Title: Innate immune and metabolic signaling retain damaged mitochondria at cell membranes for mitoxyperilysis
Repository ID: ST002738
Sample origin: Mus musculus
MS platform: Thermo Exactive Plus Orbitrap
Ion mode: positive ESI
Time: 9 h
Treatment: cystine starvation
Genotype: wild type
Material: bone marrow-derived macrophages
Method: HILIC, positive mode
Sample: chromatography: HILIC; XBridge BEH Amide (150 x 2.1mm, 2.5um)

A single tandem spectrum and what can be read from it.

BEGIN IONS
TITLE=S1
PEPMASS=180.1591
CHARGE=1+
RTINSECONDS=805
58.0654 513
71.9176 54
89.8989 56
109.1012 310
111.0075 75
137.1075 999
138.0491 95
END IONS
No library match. No formula scored well.
